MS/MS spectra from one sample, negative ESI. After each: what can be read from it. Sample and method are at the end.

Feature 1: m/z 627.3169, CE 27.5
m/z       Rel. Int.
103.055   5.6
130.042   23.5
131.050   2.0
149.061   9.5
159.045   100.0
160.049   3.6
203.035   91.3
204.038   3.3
Tentative formulas, best first: C35H47O10- (score 0.79, explains 87%). Top candidate: [M-H]- of C35H48O10. If C35H47O10-: fragment formulas: 203.035 C11H7O4-, 159.045 C10H7O2-, 149.061 C9H9O2-.

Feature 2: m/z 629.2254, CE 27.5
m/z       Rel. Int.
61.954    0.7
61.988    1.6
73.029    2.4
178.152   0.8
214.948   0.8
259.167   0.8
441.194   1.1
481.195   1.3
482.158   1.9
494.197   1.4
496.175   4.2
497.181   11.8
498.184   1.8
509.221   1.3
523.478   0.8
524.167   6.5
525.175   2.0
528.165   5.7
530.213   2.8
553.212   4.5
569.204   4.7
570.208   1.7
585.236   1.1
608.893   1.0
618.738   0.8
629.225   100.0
Mass differences fit C2H4O2 to 569.204. Low-mass fragments fit 73.029 C3H5O2-.

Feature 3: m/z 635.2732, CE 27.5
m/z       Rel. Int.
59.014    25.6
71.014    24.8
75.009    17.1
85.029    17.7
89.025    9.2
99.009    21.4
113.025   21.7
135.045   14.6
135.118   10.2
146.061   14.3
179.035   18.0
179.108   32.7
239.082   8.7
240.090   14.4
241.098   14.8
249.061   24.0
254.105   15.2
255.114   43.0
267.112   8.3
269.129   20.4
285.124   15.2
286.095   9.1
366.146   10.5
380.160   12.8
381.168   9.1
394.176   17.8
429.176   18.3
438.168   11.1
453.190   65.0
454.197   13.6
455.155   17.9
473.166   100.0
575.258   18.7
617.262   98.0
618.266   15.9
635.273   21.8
Low-mass fragments fit 113.025 C5H5O3-, 99.009 C4H3O3-, 85.029 C4H5O2-, 71.014 C3H3O2-, 59.014 C2H3O2-. Commonly read as 113.025 (hexuronic acid or hexose fragment), though other structures fit.

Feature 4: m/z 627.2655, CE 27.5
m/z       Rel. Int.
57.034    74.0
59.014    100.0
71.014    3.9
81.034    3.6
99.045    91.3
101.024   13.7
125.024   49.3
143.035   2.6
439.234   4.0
Assigned ions: 439.234 C23H35O8-, 125.024 C6H5O3-, 101.024 C4H5O3-, 99.045 C5H7O2-, 59.014 C2H3O2-, 57.034 C3H5O-. Likely formula C30H44O14 ([M-H]-, ion C30H43O14-). Confidence 0.71.

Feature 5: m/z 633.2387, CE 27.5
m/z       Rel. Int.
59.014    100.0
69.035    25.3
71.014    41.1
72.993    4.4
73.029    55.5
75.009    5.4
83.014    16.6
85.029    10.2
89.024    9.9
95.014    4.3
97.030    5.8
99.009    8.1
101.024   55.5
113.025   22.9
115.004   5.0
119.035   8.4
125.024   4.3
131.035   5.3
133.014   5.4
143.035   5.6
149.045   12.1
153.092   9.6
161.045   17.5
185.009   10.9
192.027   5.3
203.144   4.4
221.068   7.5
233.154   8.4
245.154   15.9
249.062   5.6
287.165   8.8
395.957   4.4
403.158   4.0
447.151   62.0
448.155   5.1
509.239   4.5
Low-mass fragments fit 101.024 C4H5O3-, 73.029 C3H5O2-, 71.014 C3H3O2-, 69.035 C4H5O-, 59.014 C2H3O2-. Tentative formulas, best first: C28H41O16- (score 0.36, explains 89%).

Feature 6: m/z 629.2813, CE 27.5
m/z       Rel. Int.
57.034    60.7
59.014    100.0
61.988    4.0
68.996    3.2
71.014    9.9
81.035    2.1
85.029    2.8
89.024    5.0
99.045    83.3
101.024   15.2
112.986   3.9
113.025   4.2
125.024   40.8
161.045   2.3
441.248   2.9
Fragments: 125.024 C6H5O3-, 99.045 C5H7O2-, 59.014 C2H3O2-, 57.034 C3H5O-. Likely formula C30H46O14 ([M-H]-, ion C30H45O14-). Confidence 0.79.

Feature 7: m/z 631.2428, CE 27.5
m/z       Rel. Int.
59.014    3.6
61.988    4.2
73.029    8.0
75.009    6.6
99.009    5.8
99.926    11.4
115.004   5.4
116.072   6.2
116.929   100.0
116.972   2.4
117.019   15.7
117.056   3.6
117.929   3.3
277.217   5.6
Low-mass fragments fit 116.072 C5H10NO2-, 115.004 C4H3O4-, 99.009 C4H3O3-, 75.009 C2H3O3-, 73.029 C3H5O2-.

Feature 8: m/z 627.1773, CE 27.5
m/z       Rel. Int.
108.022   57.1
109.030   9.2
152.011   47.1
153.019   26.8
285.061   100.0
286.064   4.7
Tentative formulas, best first: C24H35O19- (score 0.87, explains 85%). If C24H35O19-: fragment formulas: 285.061 C12H13O8-, 153.019 C7H5O4-, 109.030 C6H5O2-.

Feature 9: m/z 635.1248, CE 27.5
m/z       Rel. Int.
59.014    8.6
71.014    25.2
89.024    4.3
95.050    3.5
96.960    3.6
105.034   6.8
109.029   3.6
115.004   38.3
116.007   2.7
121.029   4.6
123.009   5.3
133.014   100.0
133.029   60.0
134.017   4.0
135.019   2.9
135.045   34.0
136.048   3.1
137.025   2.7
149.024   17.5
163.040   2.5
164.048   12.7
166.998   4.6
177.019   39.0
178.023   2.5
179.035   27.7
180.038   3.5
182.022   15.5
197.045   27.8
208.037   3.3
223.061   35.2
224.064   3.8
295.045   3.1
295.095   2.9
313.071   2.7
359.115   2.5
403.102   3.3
Peaks explained: 177.019 C9H5O4-, 133.029 C8H5O2-, 133.014 C4H5O5-. Best ion formula, uncertain: C28H27O17-. Confidence 0.59.

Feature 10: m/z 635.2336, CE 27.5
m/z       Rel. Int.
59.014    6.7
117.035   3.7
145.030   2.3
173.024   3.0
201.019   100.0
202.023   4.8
Best ion formula, uncertain: C31H39O14-. Confidence 0.63.

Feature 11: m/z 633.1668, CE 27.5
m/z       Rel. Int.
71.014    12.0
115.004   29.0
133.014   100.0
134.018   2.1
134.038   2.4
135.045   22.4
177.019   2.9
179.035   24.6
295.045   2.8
Fragments: 179.035 C9H7O4-, 135.045 C8H7O2-, 133.014 C4H5O5-, 115.004 C4H3O4-. Best ion formula, uncertain: C26H33O18-. Confidence 0.61.

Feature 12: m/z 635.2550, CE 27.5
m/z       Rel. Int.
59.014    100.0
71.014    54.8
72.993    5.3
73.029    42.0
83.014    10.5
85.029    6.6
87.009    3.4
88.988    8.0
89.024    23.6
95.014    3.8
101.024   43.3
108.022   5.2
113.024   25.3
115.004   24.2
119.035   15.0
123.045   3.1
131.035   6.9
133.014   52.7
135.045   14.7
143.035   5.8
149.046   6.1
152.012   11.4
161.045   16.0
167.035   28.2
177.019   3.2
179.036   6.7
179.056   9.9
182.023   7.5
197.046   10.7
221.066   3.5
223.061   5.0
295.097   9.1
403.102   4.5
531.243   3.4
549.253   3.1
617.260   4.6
Fragments: 167.035 C8H7O4-, 133.014 C4H5O5-, 101.024 C4H5O3-, 73.029 C3H5O2-, 71.014 C3H3O2-, 59.014 C2H3O2-. Best ion formula, uncertain: C28H43O16-. Confidence 0.63.

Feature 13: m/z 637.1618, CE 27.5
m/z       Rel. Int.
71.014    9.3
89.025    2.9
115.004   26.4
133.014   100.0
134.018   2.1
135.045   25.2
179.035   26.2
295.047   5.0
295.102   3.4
Assigned ions: 295.047 C13H11O8-, 179.035 C9H7O4-, 135.045 C8H7O2-, 133.014 C4H5O5-, 115.004 C4H3O4-, 71.014 C3H3O2-. Best ion formula, uncertain: C25H33O19-. Confidence 0.82.

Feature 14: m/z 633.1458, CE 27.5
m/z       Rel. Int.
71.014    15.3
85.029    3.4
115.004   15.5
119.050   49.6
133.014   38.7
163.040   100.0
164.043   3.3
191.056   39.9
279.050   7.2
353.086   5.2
Main product ions: 191.056 C7H11O6-, 163.040 C9H7O3-, 133.014 C4H5O5-, 119.050 C8H7O-. Likely formula C29H30O16 ([M-H]-, ion C29H29O16-). Confidence 0.74.

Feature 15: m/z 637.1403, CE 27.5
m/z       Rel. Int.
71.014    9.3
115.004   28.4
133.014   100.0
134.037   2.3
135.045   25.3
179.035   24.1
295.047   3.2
Fragments: 179.035 C9H7O4-, 135.045 C8H7O2-, 133.014 C4H5O5-, 115.004 C4H3O4-, 71.014 C3H3O2-. Best ion formula, uncertain: C28H29O17-. Confidence 0.81.

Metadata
Study organism: Ficus carica
Mass spectrometer: Q Exactive
Title: Reference metabolome of Ficus carica, several tissues, redundant spectra removed
